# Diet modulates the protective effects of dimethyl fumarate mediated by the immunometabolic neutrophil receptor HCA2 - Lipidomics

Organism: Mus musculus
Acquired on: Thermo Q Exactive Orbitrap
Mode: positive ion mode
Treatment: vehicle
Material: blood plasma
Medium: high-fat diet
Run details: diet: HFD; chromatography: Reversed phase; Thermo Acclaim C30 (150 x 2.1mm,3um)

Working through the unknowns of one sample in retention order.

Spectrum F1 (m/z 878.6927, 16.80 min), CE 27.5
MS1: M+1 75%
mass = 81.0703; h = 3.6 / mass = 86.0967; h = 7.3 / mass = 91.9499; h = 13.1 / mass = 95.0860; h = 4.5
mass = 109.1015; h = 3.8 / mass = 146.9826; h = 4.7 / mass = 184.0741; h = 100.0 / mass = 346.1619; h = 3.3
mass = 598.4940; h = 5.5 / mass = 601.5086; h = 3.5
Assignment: C52H97NO7P+; most likely C52H96NO7P as [M+H]+. No structure assigned. Estimated probability 0.81.
Annotated peaks: 86.0967 C5H12N+; 95.0860 C7H11+; 184.0741 C5H15NO4P+; 598.4940 C35H69NO4P+

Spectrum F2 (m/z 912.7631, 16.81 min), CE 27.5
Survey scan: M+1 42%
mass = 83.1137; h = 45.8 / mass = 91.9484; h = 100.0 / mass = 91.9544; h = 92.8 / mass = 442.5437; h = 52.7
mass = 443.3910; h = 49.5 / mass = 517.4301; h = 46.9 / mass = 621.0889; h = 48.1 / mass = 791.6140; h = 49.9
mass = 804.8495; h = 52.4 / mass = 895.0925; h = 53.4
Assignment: Best ion formula, uncertain: C57H102NO7+. This ion alone may not settle the call. Some main peaks are unassigned, so the spectrum may be mixed.

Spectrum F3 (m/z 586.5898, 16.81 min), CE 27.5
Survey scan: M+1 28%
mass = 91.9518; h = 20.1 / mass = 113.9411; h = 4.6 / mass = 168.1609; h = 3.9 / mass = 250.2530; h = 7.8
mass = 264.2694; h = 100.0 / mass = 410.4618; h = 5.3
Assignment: A weak lead: Cer 40:1;O2, C40H79NO3, [M+H-2H2O]+. Estimated probability 0.60.
Annotated peaks: 250.2530 C17H32N+; 264.2694 C18H34N+

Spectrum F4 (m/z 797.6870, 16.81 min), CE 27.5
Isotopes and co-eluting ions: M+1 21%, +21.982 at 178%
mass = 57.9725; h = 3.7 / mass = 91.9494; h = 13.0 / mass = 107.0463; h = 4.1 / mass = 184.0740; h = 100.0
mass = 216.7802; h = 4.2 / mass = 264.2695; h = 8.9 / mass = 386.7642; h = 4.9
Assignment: Best ion formula, uncertain: C47H94N2O5P+. This ion alone may not settle the call. Estimated probability 0.72.
Annotated peaks: 184.0740 C5H15NO4P+; 264.2695 C18H34N+

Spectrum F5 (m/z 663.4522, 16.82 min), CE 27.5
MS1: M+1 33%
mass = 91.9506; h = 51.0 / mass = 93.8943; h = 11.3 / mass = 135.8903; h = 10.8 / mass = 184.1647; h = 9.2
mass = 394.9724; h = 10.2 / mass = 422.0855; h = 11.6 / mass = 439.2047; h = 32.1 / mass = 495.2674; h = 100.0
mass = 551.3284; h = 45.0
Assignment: [M+H]+ of C42H63O4P; best candidate, uncertain: Tris(2,4-di-tert-butylphenyl)phosphate, CC(C)(C)c1ccc(OP(=O)(Oc2ccc(C(C)(C)C)cc2C(C)(C)C)Oc2ccc(C(C)(C)C)cc2C(C)(C)C)c(C(C)(C)C)c1. A better scan would help confirm this. Estimated probability 0.64.
Candidates for C42H63O4P [M+H]+, with the chance of each: Tris(2,4-di-tert-butylphenyl)phosphate, CC(C)(C)c1ccc(OP(=O)(Oc2ccc(C(C)(C)C)cc2C(C)(C)C)Oc2ccc(C(C)(C)C)cc2C(C)(C)C)c(C(C)(C)C)c1 (0.64); tris(3,5-ditert-butylphenyl) phosphate, CC(C)(C)c1cc(OP(=O)(Oc2cc(C(C)(C)C)cc(C(C)(C)C)c2)Oc2cc(C(C)(C)C)cc(C(C)(C)C)c2)cc(C(C)(C)C)c1 (0.06); none of these (0.30)
Annotated peaks: 439.2047 C26H32O4P+; 495.2674 C30H40O4P+; 551.3284 C34H48O4P+

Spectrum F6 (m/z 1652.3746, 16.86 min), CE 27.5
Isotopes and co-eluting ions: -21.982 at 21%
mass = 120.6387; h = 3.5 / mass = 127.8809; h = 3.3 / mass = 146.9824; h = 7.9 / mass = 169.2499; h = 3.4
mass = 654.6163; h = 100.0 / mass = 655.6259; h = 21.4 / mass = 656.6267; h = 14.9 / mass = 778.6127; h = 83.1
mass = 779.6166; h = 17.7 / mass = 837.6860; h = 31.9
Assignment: The ion is C94H190N4NaO12P2+. This ion alone may not settle the call. Some main peaks are unassigned, so the spectrum may be mixed.

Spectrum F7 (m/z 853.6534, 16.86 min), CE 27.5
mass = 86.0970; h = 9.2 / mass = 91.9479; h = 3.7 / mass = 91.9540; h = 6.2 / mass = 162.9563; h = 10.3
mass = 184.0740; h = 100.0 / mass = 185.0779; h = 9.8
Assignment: Likely the lipid SM 42:1;O2 (C47H95N2O6P, [M+K]+). This ion alone may not settle the call. Estimated probability 0.80. The spectrum may be mixed.
Annotated peaks: 86.0970 C5H12N+; 162.9563 C2H5KO4P+

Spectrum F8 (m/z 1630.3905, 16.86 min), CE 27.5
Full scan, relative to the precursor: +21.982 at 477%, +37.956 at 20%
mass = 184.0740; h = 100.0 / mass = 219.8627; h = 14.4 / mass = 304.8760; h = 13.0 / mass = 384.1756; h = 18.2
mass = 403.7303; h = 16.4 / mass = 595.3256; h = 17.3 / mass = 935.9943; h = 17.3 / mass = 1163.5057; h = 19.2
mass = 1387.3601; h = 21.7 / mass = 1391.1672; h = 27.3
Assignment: Likely the lipid SM 42:1;O2 (C47H95N2O6P, [2M+H]+). This ion alone may not settle the call. Estimated probability 0.76.
Annotated peaks: 184.0740 C5H15NO4P+

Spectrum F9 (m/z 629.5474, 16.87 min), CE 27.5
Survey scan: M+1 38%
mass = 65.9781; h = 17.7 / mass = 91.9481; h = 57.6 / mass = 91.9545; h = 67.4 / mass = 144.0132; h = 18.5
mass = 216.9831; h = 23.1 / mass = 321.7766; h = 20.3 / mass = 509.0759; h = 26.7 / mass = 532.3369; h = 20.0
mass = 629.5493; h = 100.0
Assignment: Likely inorganic or metal-containing ion. Estimated probability 0.65.

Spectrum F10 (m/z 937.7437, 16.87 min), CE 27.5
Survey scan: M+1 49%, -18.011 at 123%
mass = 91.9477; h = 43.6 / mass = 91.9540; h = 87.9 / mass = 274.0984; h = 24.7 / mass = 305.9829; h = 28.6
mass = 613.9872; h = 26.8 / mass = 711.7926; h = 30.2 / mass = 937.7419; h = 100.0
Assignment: The ion is C57H102NaO8+. A better scan would help confirm this. Some main peaks are unassigned, so the spectrum may be mixed.

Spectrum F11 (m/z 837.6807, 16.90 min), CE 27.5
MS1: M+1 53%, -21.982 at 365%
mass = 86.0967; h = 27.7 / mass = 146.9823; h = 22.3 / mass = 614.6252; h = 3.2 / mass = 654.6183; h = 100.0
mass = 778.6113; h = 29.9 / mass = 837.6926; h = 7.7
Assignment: Likely the lipid SM 42:1;O2 (C47H95N2O6P, [M+Na]+). Estimated probability 0.84.
Annotated peaks: 86.0967 C5H12N+; 146.9823 C2H5NaO4P+; 778.6113 C44H86NNaO6P+; 837.6926 C47H95N2NaO6P+ (precursor)

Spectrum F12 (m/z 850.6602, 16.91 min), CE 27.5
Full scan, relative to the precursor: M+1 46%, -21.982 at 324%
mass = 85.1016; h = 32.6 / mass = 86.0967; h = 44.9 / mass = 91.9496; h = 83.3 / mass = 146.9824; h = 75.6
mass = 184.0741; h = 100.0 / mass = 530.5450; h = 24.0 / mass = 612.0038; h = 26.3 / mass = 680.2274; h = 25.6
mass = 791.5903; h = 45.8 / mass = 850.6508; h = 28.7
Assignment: Best ion formula, uncertain: C48H94NNaO7P+. Class: Glycerophospholipids. Estimated probability 0.80.
Annotated peaks: 85.1016 C6H13+; 86.0967 C5H12N+; 146.9824 C2H5NaO4P+; 791.5903 C45H85NaO7P+

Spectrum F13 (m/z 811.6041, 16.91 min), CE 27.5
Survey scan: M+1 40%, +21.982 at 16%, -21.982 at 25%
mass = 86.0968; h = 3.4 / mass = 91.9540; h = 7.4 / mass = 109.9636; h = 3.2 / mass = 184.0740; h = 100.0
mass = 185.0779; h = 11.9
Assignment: [M+H]+ of PC 38:4, C46H84NO8P. What was isolated is the M+1 isotope of that ion. Estimated probability 0.91.

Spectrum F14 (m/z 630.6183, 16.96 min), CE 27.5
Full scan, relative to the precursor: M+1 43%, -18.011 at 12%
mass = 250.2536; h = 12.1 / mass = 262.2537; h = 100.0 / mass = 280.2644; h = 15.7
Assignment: A weak lead: Cer 42:2;O2, C42H81NO3, [M+H-H2O]+. Estimated probability 0.64.
Annotated peaks: 250.2536 C17H32N+; 262.2537 C18H32N+; 280.2644 C18H34NO+

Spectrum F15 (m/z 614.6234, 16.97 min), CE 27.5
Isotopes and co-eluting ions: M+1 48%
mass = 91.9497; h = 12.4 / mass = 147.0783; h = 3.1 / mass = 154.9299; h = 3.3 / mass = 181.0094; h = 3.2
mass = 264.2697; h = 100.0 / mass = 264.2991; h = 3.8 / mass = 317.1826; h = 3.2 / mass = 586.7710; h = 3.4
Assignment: A weak lead: Cer 42:1;O2, C42H83NO3, [M+H-2H2O]+. A better scan would help confirm this. Estimated probability 0.77.
Annotated peaks: 264.2697 C18H34N+

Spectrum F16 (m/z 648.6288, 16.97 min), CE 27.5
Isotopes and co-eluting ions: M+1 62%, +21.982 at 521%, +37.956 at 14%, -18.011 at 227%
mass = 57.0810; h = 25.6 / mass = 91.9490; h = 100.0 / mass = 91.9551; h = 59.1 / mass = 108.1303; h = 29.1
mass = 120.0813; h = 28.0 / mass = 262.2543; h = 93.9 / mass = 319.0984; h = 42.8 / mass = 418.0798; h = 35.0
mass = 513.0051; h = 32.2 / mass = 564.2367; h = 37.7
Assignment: Best ion formula, uncertain: C42H82NO3+. Some main peaks are unassigned, so the spectrum may be mixed.

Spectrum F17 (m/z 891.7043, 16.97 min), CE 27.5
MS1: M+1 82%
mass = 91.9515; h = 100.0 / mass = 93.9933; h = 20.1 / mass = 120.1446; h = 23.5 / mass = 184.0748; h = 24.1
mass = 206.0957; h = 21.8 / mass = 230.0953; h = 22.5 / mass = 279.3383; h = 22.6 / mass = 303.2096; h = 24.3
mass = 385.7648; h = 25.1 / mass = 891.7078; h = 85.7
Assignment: Best ion formula, uncertain: C55H96NaO7+. A better scan would help confirm this. Some main peaks are unassigned, so the spectrum may be mixed.

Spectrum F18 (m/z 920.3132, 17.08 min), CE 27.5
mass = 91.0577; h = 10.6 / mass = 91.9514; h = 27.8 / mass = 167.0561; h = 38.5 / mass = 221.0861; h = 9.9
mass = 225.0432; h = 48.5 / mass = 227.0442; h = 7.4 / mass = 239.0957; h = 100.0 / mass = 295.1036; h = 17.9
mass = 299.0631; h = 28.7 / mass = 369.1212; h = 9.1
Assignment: Likely siloxane background ion. Estimated probability 0.95.

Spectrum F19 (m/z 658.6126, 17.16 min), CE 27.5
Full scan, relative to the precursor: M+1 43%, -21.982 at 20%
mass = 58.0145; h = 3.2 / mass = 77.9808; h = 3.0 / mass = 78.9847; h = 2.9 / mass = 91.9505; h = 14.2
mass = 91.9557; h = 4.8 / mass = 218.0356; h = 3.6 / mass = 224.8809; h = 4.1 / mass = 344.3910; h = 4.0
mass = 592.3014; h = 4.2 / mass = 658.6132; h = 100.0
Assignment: Best ion formula, uncertain: C41H81NNaO3+. This ion alone may not settle the call.

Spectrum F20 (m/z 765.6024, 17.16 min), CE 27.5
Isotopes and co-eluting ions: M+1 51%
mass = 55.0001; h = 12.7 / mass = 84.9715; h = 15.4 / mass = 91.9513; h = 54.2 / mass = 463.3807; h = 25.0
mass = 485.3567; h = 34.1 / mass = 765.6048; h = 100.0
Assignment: Best ion formula, uncertain: C49H81O6+. A better scan would help confirm this.

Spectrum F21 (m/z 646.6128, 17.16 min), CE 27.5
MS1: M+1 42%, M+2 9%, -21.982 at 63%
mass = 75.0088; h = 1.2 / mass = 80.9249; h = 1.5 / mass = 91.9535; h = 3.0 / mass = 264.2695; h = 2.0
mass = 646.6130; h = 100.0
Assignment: The ion is C40H81NNaO3+. This ion alone may not settle the call.

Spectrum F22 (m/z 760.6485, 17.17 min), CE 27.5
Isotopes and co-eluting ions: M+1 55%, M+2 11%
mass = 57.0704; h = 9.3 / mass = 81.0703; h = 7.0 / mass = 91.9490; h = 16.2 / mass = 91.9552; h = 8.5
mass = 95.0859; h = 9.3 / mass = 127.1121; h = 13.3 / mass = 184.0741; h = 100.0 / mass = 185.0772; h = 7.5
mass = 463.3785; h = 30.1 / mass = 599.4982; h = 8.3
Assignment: Low-mass fragments fit 95.0859 C7H11+, 81.0703 C6H9+, 57.0704 C4H9+.

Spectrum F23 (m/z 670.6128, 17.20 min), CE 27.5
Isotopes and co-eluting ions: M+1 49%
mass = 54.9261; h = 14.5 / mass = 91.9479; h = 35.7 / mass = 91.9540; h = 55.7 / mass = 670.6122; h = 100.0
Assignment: Best ion formula, uncertain: C42H81NNaO3+. This ion alone may not settle the call. Some main peaks are unassigned, so the spectrum may be mixed.

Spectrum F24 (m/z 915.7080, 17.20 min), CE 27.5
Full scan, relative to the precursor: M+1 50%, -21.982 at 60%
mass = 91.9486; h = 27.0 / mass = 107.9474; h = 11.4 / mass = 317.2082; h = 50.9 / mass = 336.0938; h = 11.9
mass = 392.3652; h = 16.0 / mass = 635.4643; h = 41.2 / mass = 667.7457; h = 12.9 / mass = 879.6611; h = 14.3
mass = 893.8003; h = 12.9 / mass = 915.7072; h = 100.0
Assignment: Best ion formula, uncertain: C57H96NaO7+.
Annotated peaks: 317.2082 C18H30NaO3+; 915.7072 C57H96NaO7+ (precursor)

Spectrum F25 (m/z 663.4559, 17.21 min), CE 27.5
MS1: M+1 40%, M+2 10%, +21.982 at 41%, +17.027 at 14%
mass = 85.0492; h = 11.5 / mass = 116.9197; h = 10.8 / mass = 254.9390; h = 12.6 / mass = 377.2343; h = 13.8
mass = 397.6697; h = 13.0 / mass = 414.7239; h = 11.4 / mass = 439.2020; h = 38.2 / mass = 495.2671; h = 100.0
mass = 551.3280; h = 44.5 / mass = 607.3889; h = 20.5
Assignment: Likely Tris(2,4-di-tert-butylphenyl)phosphate, CC(C)(C)c1ccc(OP(=O)(Oc2ccc(C(C)(C)C)cc2C(C)(C)C)Oc2ccc(C(C)(C)C)cc2C(C)(C)C)c(C(C)(C)C)c1 or a close isomer (C42H63O4P, [M+H]+). Class: Organic phosphoric acids and derivatives. Estimated probability 0.72.
Candidates for C42H63O4P [M+H]+, with the chance of each: Tris(2,4-di-tert-butylphenyl)phosphate, CC(C)(C)c1ccc(OP(=O)(Oc2ccc(C(C)(C)C)cc2C(C)(C)C)Oc2ccc(C(C)(C)C)cc2C(C)(C)C)c(C(C)(C)C)c1 (0.47); tris(3,5-ditert-butylphenyl) phosphate, CC(C)(C)c1cc(OP(=O)(Oc2cc(C(C)(C)C)cc(C(C)(C)C)c2)Oc2cc(C(C)(C)C)cc(C(C)(C)C)c2)cc(C(C)(C)C)c1 (0.04); none of these (0.49)
Annotated peaks: 439.2020 C26H32O4P+; 495.2671 C30H40O4P+; 551.3280 C34H48O4P+; 607.3889 C38H56O4P+

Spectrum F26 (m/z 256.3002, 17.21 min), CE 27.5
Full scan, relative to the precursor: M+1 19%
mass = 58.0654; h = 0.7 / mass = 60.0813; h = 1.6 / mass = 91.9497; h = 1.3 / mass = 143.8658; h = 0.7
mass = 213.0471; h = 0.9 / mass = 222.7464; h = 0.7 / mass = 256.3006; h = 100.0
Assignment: The ion is C17H38N+. A better scan would help confirm this.

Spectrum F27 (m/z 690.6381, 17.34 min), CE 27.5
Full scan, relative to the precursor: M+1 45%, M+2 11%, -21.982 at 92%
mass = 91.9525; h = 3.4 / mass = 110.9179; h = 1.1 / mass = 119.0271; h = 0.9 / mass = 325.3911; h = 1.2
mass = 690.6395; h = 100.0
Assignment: The ion is C42H85NNaO4+. This ion alone may not settle the call.

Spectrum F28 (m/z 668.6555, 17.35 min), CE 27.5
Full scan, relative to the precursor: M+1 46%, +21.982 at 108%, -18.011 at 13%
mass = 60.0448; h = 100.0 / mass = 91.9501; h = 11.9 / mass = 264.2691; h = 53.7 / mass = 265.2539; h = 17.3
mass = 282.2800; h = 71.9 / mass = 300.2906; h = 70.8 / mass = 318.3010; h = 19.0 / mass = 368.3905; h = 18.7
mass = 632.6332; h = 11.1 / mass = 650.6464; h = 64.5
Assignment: A weak lead: Cer 42:0;O3, C42H85NO4, [M+H]+. Estimated probability 0.55.
Annotated peaks: 60.0448 C2H6NO+; 264.2691 C18H34N+; 265.2539 C18H33O+; 282.2800 C18H36NO+; 300.2906 C18H38NO2+; 318.3010 C18H40NO3+; 368.3905 C24H50NO+; 632.6332 C42H82NO2+; 650.6464 C42H84NO3+

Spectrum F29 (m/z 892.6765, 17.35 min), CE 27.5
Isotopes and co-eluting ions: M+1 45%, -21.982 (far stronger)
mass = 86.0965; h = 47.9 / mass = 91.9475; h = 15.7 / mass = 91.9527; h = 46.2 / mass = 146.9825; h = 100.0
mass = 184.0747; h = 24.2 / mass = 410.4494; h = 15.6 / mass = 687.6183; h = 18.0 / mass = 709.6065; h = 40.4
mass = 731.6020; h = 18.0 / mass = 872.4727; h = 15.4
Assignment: C50H96NNaO8P+; most likely C50H96NO8P as [M+Na]+. No structure assigned. Estimated probability 0.82.
Annotated peaks: 86.0965 C5H12N+; 146.9825 C2H5NaO4P+

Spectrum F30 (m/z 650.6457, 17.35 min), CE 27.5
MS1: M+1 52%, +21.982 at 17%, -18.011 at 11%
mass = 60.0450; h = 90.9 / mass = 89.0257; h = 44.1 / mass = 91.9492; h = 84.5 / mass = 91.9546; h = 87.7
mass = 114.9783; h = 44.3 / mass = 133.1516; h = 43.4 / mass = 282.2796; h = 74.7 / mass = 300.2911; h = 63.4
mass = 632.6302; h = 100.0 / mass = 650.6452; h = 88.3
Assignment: The ion is C42H84NO3+.
